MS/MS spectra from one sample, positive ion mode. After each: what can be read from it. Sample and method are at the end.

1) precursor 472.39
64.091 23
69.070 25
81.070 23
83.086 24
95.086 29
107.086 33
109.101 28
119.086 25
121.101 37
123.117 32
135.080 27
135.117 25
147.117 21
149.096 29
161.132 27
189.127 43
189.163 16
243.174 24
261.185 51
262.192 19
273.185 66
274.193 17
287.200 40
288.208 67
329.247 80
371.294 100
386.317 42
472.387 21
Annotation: Small ions: 161.132 C12H17+, 149.096 C10H13O+, 135.080 C9H11O+, 119.086 C9H11+, 109.101 C8H13+, 107.086 C8H11+, 95.086 C7H11+, 83.086 C6H11+, 81.070 C6H9+, 69.070 C5H9+. No formula scored well. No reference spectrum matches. RT 364 s.

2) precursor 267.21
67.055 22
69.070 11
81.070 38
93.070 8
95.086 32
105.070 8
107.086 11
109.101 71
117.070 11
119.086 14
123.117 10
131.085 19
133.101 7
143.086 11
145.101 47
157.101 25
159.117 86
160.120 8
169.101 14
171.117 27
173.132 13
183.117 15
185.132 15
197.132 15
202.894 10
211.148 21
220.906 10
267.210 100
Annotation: Small ions: 173.132 C13H17+, 171.117 C13H15+, 169.101 C13H13+, 159.117 C12H15+, 157.101 C12H13+, 143.086 C11H11+, 131.085 C10H11+, 119.086 C9H11+, 117.070 C9H9+, 109.101 C8H13+, 107.086 C8H11+, 105.070 C8H9+, 95.086 C7H11+, 93.070 C7H9+, 81.070 C6H9+, 69.070 C5H9+, 67.055 C5H7+. No formula scored well. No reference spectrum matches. RT 365 s.

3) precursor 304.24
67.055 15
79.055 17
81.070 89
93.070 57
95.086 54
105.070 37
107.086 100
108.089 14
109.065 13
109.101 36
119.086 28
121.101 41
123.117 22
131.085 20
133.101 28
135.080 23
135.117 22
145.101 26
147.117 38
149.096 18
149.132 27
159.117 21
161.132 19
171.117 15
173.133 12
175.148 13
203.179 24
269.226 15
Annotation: Small ions: 173.133 C13H17+, 171.117 C13H15+, 161.132 C12H17+, 159.117 C12H15+, 149.132 C11H17+, 149.096 C10H13O+, 135.080 C9H11O+, 131.085 C10H11+, 119.086 C9H11+, 109.101 C8H13+, 109.065 C7H9O+, 107.086 C8H11+, 105.070 C8H9+, 95.086 C7H11+, 93.070 C7H9+, 81.070 C6H9+, 79.055 C6H7+. No formula scored well. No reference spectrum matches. RT 366 s.

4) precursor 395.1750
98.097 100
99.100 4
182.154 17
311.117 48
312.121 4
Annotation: Small ions: 98.097 C6H12N+. No formula scored well. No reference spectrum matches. RT 367 s.

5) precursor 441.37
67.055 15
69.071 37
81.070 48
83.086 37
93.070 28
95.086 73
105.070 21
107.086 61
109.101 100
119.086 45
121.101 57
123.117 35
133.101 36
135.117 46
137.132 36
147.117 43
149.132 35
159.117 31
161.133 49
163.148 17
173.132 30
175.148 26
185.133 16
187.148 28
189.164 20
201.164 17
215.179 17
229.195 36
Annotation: Small ions: 173.132 C13H17+, 163.148 C12H19+, 161.133 C12H17+, 159.117 C12H15+, 149.132 C11H17+, 137.132 C10H17+, 119.086 C9H11+, 109.101 C8H13+, 107.086 C8H11+, 105.070 C8H9+, 95.086 C7H11+, 93.070 C7H9+, 83.086 C6H11+, 81.070 C6H9+, 67.055 C5H7+. No formula scored well. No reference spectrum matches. RT 368 s.

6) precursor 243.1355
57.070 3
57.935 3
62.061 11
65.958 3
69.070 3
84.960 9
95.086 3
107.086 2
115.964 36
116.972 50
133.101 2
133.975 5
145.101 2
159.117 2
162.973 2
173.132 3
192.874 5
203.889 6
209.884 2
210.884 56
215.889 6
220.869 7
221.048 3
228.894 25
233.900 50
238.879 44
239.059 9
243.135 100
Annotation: Small ions: 95.086 C7H11+, 62.061 C2H8NO+, 57.070 C4H9+. No formula scored well. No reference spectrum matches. RT 368 s.

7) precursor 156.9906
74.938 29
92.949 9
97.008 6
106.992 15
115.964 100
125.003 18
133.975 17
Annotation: Likely inorganic or metal-containing ion. A better scan would help confirm this. RT 368 s.

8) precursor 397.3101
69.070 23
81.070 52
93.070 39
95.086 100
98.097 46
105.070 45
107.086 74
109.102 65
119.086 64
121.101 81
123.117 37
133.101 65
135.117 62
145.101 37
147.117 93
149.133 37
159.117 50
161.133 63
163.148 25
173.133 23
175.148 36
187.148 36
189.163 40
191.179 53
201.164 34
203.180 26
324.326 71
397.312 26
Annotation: Small ions: 173.133 C13H17+, 163.148 C12H19+, 161.133 C12H17+, 159.117 C12H15+, 149.133 C11H17+, 119.086 C9H11+, 109.102 C8H13+, 107.086 C8H11+, 105.070 C8H9+, 98.097 C6H12N+, 95.086 C7H11+, 93.070 C7H9+, 81.070 C6H9+, 69.070 C5H9+. No formula scored well. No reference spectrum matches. RT 373 s.

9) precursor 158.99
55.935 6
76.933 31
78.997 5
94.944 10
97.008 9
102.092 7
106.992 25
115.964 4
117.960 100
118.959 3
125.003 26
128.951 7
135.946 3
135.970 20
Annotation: Likely inorganic or metal-containing ion. RT 375 s.

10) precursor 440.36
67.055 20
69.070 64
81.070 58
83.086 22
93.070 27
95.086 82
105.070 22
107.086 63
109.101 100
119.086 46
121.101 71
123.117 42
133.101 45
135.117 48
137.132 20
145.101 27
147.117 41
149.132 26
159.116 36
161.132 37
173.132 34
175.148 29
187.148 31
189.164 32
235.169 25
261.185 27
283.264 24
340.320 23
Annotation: Small ions: 173.132 C13H17+, 161.132 C12H17+, 149.132 C11H17+, 137.132 C10H17+, 119.086 C9H11+, 109.101 C8H13+, 107.086 C8H11+, 105.070 C8H9+, 95.086 C7H11+, 93.070 C7H9+, 83.086 C6H11+, 81.070 C6H9+, 69.070 C5H9+, 67.055 C5H7+. No formula scored well. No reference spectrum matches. RT 376 s.

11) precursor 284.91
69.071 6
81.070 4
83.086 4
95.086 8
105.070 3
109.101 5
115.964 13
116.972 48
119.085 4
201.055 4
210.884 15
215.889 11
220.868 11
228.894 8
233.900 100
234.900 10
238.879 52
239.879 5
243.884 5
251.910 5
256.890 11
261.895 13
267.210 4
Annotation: Likely inorganic or metal-containing ion. RT 378 s.

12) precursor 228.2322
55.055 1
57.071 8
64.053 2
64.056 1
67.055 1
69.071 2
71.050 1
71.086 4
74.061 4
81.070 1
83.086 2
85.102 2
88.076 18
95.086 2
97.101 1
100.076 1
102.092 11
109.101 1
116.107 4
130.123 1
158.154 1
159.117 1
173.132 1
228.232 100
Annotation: Small ions: 130.123 C7H16NO+, 116.107 C6H14NO+, 102.092 C5H12NO+, 100.076 C5H10NO+, 97.101 C7H13+, 88.076 C4H10NO+, 85.102 C6H13+, 83.086 C6H11+, 74.061 C3H8NO+, 71.086 C5H11+. No formula scored well. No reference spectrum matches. RT 378 s.

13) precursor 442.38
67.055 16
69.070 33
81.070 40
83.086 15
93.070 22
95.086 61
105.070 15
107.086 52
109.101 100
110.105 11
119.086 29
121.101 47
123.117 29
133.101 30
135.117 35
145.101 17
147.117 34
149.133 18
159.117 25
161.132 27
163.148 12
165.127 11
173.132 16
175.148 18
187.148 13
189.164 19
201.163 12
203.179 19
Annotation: Small ions: 173.132 C13H17+, 165.127 C11H17O+, 163.148 C12H19+, 161.132 C12H17+, 159.117 C12H15+, 149.133 C11H17+, 119.086 C9H11+, 109.101 C8H13+, 107.086 C8H11+, 105.070 C8H9+, 95.086 C7H11+, 93.070 C7H9+, 83.086 C6H11+, 81.070 C6H9+, 69.070 C5H9+, 67.055 C5H7+. No formula scored well. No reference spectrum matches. RT 379 s.

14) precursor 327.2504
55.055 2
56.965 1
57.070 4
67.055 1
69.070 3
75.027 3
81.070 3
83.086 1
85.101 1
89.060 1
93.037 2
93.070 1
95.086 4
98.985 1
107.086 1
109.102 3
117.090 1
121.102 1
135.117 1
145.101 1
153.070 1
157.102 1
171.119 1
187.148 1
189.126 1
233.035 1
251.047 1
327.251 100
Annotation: Small ions: 109.102 C8H13+, 107.086 C8H11+, 95.086 C7H11+, 93.070 C7H9+, 89.060 C4H9O2+, 85.101 C6H13+, 83.086 C6H11+, 81.070 C6H9+, 69.070 C5H9+, 67.055 C5H7+. Commonly read as 89.060 (polyethylene glycol unit), though other structures fit. No formula scored well. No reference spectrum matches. RT 379 s.

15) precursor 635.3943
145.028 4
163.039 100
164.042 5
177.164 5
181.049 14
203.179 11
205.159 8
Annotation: No formula scored well. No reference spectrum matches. RT 381 s.

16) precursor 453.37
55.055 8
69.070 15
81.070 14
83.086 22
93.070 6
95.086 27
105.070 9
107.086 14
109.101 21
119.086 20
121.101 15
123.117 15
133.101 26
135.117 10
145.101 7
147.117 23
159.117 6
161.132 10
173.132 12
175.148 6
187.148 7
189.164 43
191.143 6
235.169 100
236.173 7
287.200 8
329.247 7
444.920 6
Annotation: Small ions: 173.132 C13H17+, 161.132 C12H17+, 159.117 C12H15+, 119.086 C9H11+, 109.101 C8H13+, 107.086 C8H11+, 105.070 C8H9+, 95.086 C7H11+, 93.070 C7H9+, 83.086 C6H11+, 81.070 C6H9+, 69.070 C5H9+. No formula scored well. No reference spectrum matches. RT 382 s.

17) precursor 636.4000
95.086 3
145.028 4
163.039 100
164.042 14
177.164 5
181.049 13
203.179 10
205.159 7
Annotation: Tentative composition C39H55O7+. What was isolated is the M+1 isotope of that ion. RT 382 s.

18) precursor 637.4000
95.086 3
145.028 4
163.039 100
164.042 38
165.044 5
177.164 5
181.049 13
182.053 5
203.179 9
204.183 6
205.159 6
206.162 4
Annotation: Tentative composition C39H55O7+. What was isolated is the M+2 isotope of that ion. RT 382 s.

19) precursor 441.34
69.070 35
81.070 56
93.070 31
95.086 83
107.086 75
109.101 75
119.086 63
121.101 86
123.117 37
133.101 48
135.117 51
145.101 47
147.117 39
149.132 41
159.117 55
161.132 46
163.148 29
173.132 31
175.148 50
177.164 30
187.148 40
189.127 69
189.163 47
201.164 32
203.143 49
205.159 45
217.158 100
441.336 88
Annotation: Small ions: 173.132 C13H17+, 161.132 C12H17+, 159.117 C12H15+, 149.132 C11H17+, 119.086 C9H11+, 109.101 C8H13+, 107.086 C8H11+, 95.086 C7H11+, 93.070 C7H9+, 81.070 C6H9+, 69.070 C5H9+. No formula scored well. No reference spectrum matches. RT 382 s.

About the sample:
Species: Euphorbiaceae
Instrument: Q-Exactive Plus
Preparation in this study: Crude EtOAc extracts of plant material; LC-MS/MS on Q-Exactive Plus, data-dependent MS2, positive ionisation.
Method: Q-Exactive Plus, ddMS2, positive mode
Extract: ethyl acetate
Setting: New Caledonia
Material: plant crude extract
Title: New Caledonian Euphorbiaceae part2
